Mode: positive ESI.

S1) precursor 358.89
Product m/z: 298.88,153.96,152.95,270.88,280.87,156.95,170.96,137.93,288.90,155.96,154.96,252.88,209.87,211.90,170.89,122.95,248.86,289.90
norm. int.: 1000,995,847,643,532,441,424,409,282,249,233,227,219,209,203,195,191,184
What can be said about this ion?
Likely inorganic or metal-containing ion. This scan alone may not settle the call. (p = 0.73). Retention 6.3 min.

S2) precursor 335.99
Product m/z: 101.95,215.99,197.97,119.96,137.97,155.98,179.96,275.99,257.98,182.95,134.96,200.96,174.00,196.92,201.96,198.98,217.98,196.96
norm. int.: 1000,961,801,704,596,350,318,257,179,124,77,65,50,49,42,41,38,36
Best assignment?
Likely inorganic or metal-containing ion. (p = 0.80). Retention 3.4 min.

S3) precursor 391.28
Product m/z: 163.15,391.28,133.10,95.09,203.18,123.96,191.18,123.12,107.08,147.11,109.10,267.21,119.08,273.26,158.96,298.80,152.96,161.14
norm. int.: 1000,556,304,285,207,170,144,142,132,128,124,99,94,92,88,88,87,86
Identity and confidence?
Tentative composition C24H39O4+. Retention 5.7 min.

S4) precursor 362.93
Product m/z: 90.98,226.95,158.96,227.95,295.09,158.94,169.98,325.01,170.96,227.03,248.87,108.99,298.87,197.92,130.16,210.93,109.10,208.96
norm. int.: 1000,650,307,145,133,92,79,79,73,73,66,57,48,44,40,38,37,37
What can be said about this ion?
Likely inorganic or metal-containing ion. (p = 0.80). Retention 7.2 min.

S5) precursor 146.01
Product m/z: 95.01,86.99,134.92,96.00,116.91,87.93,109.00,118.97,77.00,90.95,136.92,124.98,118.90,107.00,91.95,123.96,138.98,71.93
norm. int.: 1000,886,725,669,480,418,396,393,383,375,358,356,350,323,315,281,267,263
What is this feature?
Likely inorganic or metal-containing ion. This scan alone may not settle the call. (p = 0.70). Retention 4.0 min.

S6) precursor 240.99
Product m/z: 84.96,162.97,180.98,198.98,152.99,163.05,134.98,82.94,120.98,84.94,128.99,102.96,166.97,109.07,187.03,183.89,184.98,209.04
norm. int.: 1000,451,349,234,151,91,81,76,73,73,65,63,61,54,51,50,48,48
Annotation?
Likely inorganic or metal-containing ion. (p = 0.80). Retention 3.4 min.

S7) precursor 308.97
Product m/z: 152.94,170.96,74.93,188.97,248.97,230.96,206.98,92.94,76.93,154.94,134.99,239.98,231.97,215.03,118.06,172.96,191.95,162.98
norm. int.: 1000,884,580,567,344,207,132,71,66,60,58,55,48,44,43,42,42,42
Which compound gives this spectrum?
Likely inorganic or metal-containing ion. (p = 0.80). Retention 3.5 min.

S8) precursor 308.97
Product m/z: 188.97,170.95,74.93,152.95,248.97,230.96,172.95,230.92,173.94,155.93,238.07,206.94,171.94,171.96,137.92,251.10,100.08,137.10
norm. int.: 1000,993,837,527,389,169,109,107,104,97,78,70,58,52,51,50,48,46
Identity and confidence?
Likely inorganic or metal-containing ion. (p = 0.80). Retention 3.8 min.

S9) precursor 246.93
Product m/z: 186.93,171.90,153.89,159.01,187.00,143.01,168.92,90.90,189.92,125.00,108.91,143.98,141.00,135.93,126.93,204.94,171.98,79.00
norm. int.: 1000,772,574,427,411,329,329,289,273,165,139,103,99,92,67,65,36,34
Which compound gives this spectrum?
Likely inorganic or metal-containing ion. This scan alone may not settle the call. (p = 0.75). Retention 3.6 min.

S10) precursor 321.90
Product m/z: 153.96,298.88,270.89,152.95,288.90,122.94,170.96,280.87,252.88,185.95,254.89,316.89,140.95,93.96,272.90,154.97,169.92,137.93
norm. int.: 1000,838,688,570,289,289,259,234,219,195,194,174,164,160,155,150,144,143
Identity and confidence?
Likely inorganic or metal-containing ion. (p = 0.80). Retention 6.2 min.

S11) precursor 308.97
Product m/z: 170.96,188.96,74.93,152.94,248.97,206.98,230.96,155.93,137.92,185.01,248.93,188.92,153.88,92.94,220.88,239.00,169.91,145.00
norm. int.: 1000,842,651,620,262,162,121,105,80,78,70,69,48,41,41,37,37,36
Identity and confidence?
Likely inorganic or metal-containing ion. (p = 0.80). Retention 3.4 min.

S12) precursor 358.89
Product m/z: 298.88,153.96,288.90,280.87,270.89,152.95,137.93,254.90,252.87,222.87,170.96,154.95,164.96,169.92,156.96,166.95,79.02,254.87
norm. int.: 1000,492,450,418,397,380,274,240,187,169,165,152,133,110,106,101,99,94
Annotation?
Likely inorganic or metal-containing ion. This scan alone may not settle the call. (p = 0.76). Retention 6.1 min.

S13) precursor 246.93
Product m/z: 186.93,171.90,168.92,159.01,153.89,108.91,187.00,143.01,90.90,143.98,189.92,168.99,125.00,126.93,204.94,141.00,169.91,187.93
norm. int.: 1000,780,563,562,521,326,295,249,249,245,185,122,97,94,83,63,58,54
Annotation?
Likely inorganic or metal-containing ion. This scan alone may not settle the call. (p = 0.75). Retention 3.6 min.

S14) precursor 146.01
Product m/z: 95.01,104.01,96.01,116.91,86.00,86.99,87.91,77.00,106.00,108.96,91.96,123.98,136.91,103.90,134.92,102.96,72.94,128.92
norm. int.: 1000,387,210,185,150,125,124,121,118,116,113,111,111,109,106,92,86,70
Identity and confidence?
Likely inorganic or metal-containing ion. This scan alone may not settle the call. (p = 0.74). Retention 4.0 min.

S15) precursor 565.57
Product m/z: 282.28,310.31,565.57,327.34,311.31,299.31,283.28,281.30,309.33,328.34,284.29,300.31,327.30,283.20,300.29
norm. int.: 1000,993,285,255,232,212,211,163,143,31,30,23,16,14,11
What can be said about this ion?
Likely N-[2-(hexadecanoylamino)ethyl]octadecanamide, CCCCCCCCCCCCCCCCCC(=O)NCCNC(=O)CCCCCCCCCCCCCCC or a close isomer (C36H72N2O2, [M+H]+). (p = 0.73). Retention 5.6 min.
Chance of each structure for C36H72N2O2 [M+H]+: N-[2-(hexadecanoylamino)ethyl]octadecanamide, CCCCCCCCCCCCCCCCCC(=O)NCCNC(=O)CCCCCCCCCCCCCCC: 0.73 | other: 0.27

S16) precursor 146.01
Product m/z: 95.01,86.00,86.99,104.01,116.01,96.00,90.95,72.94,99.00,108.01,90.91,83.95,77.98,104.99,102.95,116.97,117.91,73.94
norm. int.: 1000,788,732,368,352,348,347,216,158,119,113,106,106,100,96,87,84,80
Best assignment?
Likely inorganic or metal-containing ion. This scan alone may not settle the call. (p = 0.75). Retention 3.7 min.

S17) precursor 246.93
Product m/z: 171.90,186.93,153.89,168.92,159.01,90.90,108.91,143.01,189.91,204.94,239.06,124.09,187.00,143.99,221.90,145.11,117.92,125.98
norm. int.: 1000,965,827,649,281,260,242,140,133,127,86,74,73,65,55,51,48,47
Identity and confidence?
Likely inorganic or metal-containing ion. This scan alone may not settle the call. (p = 0.77). Retention 3.9 min.

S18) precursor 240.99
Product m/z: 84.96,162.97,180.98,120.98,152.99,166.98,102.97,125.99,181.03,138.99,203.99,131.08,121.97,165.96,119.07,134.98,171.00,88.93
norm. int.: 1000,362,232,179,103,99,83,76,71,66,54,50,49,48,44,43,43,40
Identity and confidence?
Likely inorganic or metal-containing ion. (p = 0.80). Retention 3.5 min.

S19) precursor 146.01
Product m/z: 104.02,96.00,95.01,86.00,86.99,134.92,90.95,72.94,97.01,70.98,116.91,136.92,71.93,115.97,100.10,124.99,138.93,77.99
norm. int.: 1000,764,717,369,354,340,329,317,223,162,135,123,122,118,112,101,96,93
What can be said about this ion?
Likely inorganic or metal-containing ion. This scan alone may not settle the call. (p = 0.76). Retention 3.8 min.

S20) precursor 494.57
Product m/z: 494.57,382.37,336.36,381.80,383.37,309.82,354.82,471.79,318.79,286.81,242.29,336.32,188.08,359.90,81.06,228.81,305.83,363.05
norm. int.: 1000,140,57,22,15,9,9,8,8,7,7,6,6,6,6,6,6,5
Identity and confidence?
Tentative composition C34H72N+. This scan alone may not settle the call. Retention 5.4 min.

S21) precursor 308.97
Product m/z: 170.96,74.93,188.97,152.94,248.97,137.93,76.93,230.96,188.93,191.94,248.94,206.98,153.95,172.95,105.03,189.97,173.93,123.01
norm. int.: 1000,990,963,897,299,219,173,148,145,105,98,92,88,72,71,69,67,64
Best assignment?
Likely inorganic or metal-containing ion. (p = 0.80). Retention 3.7 min.

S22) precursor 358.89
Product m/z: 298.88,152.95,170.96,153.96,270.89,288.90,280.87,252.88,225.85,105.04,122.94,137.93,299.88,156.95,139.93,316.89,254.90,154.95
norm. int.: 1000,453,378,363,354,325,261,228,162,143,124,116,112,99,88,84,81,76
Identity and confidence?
Likely inorganic or metal-containing ion. This scan alone may not settle the call. (p = 0.75). Retention 6.1 min.

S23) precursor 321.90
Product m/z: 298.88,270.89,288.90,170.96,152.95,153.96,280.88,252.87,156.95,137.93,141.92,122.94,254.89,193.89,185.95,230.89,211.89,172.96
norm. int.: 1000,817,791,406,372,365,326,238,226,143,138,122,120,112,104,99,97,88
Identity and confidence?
Likely inorganic or metal-containing ion. (p = 0.80). Retention 6.2 min.

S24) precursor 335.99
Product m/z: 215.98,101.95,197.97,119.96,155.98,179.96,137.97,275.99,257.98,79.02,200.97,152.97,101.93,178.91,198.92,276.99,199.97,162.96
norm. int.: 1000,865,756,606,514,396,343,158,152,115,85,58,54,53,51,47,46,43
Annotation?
Likely inorganic or metal-containing ion. (p = 0.80). Retention 3.6 min.

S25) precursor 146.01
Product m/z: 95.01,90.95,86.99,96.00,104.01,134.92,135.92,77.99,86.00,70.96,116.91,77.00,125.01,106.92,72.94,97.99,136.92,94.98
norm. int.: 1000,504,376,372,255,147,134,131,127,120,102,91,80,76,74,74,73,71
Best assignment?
Likely inorganic or metal-containing ion. This scan alone may not settle the call. (p = 0.74). Retention 3.8 min.

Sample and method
Instrument: Maxis II HD Bruker q-TOF
Run type: standard
Project: NIH NPAC ACONN Natural Products 2179 Standards analyzed by untargeted LC-MS/MS in positive ion mode part 2
